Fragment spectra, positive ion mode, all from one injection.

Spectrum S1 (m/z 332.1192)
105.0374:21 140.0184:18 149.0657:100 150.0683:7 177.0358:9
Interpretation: Not annotated. Elutes at 5.0 min.

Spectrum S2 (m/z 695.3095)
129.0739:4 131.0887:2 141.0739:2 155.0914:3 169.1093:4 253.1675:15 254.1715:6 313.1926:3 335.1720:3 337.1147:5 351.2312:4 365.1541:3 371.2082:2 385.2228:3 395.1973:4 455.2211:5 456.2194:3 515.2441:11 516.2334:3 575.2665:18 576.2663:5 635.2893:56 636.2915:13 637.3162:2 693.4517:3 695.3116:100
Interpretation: Losses from the precursor: C2H4O2 to 635.2893, C6H12O6 to 515.2441. Elutes at 5.5 min.

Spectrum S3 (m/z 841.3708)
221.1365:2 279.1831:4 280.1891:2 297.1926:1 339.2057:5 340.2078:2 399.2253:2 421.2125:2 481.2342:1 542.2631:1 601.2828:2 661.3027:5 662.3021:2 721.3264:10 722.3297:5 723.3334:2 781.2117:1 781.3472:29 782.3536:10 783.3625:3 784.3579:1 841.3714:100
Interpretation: Losses from the precursor: C2H4O2 to 781.3472, C6H12O6 to 661.3027. Elutes at 5.7 min.

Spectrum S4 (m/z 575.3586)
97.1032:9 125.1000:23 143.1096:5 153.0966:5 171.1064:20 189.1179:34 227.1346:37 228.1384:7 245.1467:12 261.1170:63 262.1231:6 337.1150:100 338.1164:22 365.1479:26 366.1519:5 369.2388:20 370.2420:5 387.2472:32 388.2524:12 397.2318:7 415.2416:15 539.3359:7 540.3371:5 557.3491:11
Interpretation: Losses from the precursor: H2O to 557.3491. By mass alone: 97.1032 C7H13+. Elutes at 5.7 min.

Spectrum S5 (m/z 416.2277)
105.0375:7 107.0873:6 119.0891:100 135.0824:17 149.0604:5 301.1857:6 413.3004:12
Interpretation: Best ion formula, uncertain: C23H31N2O5+. What was isolated is the M+1 isotope of that ion. Elutes at 5.8 min.

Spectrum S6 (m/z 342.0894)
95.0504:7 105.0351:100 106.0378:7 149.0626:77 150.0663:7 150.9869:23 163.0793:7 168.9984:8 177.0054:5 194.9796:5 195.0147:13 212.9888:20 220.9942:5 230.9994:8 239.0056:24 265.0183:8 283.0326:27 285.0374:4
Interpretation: Candidate ion formulas, none certain: C17H16N3O3S+ (score 0.15, explains 89%). Elutes at 6.0 min.

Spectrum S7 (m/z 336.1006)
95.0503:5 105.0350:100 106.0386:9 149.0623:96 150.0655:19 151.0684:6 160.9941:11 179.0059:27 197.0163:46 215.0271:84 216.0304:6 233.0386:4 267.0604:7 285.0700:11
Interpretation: Candidate ion formulas, none certain: C15H18N3O4S+ (score 0.65, explains 95%). The first would be C15H17N3O4S as [M+H]+. Under C15H18N3O4S+: main product ions: 233.0386 C11H9N2O2S+, 215.0271 C11H7N2OS+, 149.0623 C6H13O2S+, 105.0350 C7H5O+, 95.0503 C6H7O+. Elutes at 6.1 min.

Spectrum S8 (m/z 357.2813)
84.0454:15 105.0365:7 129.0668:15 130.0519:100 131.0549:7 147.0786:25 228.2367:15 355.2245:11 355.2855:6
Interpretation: Losses from the precursor: C5H7NO3 to 228.2367. By mass alone: 84.0454 C4H6NO+. Elutes at 6.2 min.

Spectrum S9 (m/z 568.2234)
105.0348:11[C7H5O+] 133.0863:5[C6H13O3+] 149.0608:100[C9H9O2+] 150.0640:7 193.0873:12[C11H13O3+] 199.1826:21 227.1776:34[C17H23+] 228.1791:5 233.0815:7[C13H13O4+] 295.0741:5[C21H11O2+] 340.2632:18 341.2663:5 453.3507:5 566.3423:5
Interpretation: Ion C30H34NO10+, likely [M+NH4]+ of C30H30O10; structure open. A better scan would help confirm this. Elutes at 6.7 min.
Chance of each structure for C30H30O10 [M+NH4]+: 0.16 O=C(OCCOCCOC(=O)c1ccccc1C(=O)OCCOCCOC(=O)c1ccccc1)c1ccccc1 (in silico); 0.84 not listed

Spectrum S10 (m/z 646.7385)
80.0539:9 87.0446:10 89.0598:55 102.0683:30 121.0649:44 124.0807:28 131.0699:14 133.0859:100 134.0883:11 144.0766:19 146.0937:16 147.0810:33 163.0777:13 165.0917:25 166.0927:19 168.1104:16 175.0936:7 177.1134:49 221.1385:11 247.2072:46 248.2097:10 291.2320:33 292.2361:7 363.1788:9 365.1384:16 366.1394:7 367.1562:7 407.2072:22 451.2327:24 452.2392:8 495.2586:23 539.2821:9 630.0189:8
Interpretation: By mass alone: 89.0598 C4H9O2+, 87.0446 C4H7O2+. Elutes at 6.8 min.

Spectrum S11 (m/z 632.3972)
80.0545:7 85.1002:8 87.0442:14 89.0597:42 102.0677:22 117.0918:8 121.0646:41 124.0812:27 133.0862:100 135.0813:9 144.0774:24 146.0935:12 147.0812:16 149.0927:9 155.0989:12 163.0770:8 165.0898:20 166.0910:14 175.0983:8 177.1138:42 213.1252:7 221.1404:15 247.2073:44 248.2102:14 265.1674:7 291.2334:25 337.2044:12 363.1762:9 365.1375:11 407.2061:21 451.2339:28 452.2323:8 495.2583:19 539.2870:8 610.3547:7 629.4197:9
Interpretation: By mass alone: 89.0597 C4H9O2+, 87.0442 C4H7O2+, 85.1002 C6H13+. Elutes at 6.8 min.

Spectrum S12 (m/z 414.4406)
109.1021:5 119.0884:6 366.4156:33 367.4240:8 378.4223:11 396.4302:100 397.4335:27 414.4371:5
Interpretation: Losses from the precursor: H2O to 396.4302, 2 H2O to 378.4223. By mass alone: 109.1021 C8H13+. Elutes at 8.2 min.

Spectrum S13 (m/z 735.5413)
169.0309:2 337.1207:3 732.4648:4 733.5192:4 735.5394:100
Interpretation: Best ion formula, uncertain: C47H75O4S+. Elutes at 8.3 min.

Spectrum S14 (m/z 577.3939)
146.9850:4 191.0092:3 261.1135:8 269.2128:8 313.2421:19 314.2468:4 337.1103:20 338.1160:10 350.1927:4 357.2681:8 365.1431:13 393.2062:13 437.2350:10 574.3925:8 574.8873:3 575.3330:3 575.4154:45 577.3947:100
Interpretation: Best ion formula, uncertain: C28H58NaO10+. Elutes at 9.0 min.

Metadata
Source: Homo sapiens
Acquired on: maXis
Preparation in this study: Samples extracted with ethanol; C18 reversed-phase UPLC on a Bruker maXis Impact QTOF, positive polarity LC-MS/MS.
Run details: material: skin swab; method: C18 RP-UPLC maXis Impact positive mode; clinical group: healthy late preterm infant
